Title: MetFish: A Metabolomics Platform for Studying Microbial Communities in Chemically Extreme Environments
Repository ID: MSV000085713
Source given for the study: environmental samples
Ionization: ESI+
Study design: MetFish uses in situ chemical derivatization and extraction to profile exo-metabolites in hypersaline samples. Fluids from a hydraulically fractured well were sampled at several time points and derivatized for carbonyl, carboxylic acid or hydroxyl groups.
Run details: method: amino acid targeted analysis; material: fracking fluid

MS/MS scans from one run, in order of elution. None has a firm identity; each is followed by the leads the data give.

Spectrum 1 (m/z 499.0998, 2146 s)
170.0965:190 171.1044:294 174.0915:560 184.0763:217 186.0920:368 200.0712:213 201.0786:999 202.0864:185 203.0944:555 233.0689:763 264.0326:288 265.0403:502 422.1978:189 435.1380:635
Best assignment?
Unassigned.

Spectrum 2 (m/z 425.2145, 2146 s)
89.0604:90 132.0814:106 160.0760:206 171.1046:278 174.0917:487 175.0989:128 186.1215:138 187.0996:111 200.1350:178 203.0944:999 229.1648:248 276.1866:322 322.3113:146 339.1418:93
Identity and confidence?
By mass alone: 132.0814 C9H10N+, 89.0604 C4H9O2+.

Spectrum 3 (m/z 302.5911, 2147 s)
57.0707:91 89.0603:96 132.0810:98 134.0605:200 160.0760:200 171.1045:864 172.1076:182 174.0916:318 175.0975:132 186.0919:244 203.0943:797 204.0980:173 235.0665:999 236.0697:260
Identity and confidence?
By mass alone: 89.0603 C4H9O2+, 57.0707 C4H9+.
